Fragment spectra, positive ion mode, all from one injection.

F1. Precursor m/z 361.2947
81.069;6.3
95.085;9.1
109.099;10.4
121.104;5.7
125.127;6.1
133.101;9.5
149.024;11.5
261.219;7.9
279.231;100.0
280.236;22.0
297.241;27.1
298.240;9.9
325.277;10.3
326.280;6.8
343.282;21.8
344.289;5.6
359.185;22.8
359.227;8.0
Tentative composition C20H41O5+. A better scan would help confirm this. Confidence 0.79. Eluted at 6.2 min.
Assigned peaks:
297.241 C18H33O3+ (C2H8O2 lost)
279.231 C18H31O2+ (C2H10O3 lost)
133.101 C10H13+
95.085 C7H11+
81.069 C6H9+
Chance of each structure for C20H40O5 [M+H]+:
ethyl 9,10,18-trihydroxyoctadecanoate, CCOC(=O)CCCCCCCC(O)C(O)CCCCCCCCO: 0.15
12-ethoxy-9,13-dihydroxyoctadecanoic acid, CCCCCC(O)C(CCC(O)CCCCCCCC(=O)O)OCC: 0.06
ethyl 9,10,12-trihydroxyoctadecanoate, CCCCCCC(O)CC(O)C(O)CCCCCCCC(=O)OCC: 0.04
not listed: 0.75

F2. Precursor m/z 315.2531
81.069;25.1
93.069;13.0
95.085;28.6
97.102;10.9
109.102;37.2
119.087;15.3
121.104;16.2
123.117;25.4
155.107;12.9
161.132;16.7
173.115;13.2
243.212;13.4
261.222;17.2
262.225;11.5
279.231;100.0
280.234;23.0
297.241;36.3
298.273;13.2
Ion formula C18H35O4+; adduct and structure open. A better scan would help confirm this. Confidence 0.97. Eluted at 6.2 min.
Assigned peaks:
279.231 C18H31O2+ (2 H2O lost)
261.222 C18H29O+ (3 H2O lost)
161.132 C12H17+
155.107 C9H15O2+
123.117 C9H15+
109.102 C8H13+
97.102 C7H13+
95.085 C7H11+
93.069 C7H9+
81.069 C6H9+

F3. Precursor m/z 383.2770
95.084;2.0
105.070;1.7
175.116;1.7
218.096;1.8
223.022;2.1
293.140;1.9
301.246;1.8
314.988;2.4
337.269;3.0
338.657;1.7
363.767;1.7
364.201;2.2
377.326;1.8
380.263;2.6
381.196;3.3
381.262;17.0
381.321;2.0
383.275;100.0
Tentative composition C20H40NaO5+. This ion alone may not settle the call. Eluted at 6.2 min.

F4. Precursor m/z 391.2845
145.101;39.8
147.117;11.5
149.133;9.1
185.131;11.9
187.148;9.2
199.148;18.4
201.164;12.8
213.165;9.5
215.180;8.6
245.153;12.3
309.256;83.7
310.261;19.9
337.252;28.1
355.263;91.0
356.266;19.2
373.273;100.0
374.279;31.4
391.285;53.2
[M+H]+ of C24H38O4; best candidate, uncertain: 12-Ketolithocholic acid, CC(CCC(=O)O)C1CCC2C3CCC4CC(O)CCC4(C)C3CC(=O)C12C. Class: Steroids and steroid derivatives. Confidence 0.53. Eluted at 6.2 min.
Assigned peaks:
373.273 C24H37O3+ (H2O lost)
355.263 C24H35O2+ (2 H2O lost)
337.252 C24H33O+ (3 H2O lost)
245.153 C16H21O2+
215.180 C16H23+
213.165 C16H21+
201.164 C15H21+
199.148 C15H19+
187.148 C14H19+
149.133 C11H17+
147.117 C11H15+
145.101 C11H13+
Chance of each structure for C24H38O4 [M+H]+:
12-Ketolithocholic acid, CC(CCC(=O)O)C1CCC2C3CCC4CC(O)CCC4(C)C3CC(=O)C12C: 0.53
CC(CCC(=O)O)C1CCC2C3CCC4CCCCC4(C)C3C(=O)C(O)C12C: 0.07
3beta-Hydroxy-11-oxo-5beta-cholan-24-oic Acid, CC(CCC(=O)O)C1CCC2C3CCC4CC(O)CCC4(C)C3C(=O)CC12C: 0.04
3a,7k-chenodeoxy-cholic-acid, CC(CCC(=O)O)C1CCC2C3C(=O)CC4CC(O)CCC4(C)C3CCC12C: 0.04
7beta-Hydroxy-12-oxo-5beta-cholan-24-oic Acid, CC(CCC(=O)O)C1CCC2C3C(O)CC4CCCCC4(C)C3CC(=O)C12C: 0.04
not listed: 0.28

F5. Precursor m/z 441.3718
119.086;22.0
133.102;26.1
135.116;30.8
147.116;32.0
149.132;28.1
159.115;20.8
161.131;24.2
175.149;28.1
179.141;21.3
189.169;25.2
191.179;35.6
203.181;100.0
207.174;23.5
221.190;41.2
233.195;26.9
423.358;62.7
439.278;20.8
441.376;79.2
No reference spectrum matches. No confident formula. Low-mass fragments fit 119.086 C9H11+. Eluted at 6.2 min.

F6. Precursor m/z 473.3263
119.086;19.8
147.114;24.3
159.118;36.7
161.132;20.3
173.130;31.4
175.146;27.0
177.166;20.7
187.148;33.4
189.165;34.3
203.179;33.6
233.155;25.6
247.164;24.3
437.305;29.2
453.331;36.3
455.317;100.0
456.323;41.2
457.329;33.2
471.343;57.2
Ion formula C29H45O5+; adduct and structure open. Eluted at 6.2 min.

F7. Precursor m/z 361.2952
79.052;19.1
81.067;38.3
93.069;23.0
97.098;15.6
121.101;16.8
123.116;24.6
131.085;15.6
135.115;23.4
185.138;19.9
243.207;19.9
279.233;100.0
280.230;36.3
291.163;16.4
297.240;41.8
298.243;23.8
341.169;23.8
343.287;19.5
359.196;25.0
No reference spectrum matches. No confident formula. Low-mass fragments fit 131.085 C10H11+, 121.101 C9H13+, 93.069 C7H9+. Eluted at 6.2 min.

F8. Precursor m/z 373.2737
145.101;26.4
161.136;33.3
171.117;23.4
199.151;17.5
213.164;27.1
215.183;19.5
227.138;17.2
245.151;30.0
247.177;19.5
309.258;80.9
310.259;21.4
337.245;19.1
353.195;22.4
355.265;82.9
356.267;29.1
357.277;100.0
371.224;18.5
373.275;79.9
Ion formula C24H37O3+; adduct and structure open. Eluted at 6.2 min.

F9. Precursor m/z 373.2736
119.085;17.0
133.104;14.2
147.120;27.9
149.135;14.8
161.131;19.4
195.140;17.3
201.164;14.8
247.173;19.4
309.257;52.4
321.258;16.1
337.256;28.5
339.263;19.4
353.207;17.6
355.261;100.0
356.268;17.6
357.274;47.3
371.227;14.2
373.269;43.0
Ion formula C24H37O3+; adduct and structure open. Eluted at 6.2 min.

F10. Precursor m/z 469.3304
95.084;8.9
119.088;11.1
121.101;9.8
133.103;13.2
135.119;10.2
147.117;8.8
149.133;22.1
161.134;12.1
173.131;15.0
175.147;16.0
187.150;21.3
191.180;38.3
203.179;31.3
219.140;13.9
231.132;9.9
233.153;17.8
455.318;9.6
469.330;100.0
Ion formula C30H45O4+; adduct and structure open. A better scan would help confirm this. Eluted at 6.2 min.

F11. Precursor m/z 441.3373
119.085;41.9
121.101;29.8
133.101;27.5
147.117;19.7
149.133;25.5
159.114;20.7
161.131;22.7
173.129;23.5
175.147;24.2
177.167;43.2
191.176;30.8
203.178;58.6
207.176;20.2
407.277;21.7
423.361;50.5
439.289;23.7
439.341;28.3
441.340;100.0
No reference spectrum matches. No confident formula. Low-mass fragments fit 147.117 C11H15+, 133.101 C10H13+, 121.101 C9H13+. Eluted at 6.2 min.

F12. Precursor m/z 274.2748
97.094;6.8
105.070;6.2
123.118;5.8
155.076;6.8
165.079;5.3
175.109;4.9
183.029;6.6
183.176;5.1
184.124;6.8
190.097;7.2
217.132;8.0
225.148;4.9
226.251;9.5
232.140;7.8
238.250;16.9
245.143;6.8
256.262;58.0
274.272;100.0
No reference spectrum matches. Formula candidates: C16H36NO2+ 0.42. Eluted at 6.3 min.

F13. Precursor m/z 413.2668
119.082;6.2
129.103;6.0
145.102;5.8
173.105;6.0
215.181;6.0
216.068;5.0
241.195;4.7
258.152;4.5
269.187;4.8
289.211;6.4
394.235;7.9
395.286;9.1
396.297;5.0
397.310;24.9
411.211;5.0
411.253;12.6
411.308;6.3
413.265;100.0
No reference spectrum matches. No confident formula. Low-mass fragments fit 145.102 C11H13+. Eluted at 6.3 min.

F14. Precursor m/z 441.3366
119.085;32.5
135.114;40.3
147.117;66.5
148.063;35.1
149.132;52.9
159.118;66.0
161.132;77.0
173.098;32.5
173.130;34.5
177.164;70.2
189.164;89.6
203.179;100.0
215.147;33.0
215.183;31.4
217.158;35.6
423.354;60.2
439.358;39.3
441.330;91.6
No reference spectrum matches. No confident formula. Low-mass fragments fit 161.132 C12H17+, 149.132 C11H17+, 147.117 C11H15+, 119.085 C9H11+. Eluted at 6.3 min.

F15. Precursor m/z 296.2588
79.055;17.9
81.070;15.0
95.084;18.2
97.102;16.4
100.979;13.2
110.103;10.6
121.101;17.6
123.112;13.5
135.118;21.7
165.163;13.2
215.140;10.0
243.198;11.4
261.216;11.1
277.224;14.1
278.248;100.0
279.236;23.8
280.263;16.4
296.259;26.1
Ion formula C18H34NO2+; adduct and structure open. Eluted at 6.3 min.

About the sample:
Species: Mus musculus
Acquired on: maXis
Run details: material: feces; time: 2-3 months; method: reverse phase C18, ESI positive, maXis Impact HD; antibiotics: none; health: TGFbrko; extract: ethanol-water (9:1); treatment: normal chow diet; strain: FVB
Title: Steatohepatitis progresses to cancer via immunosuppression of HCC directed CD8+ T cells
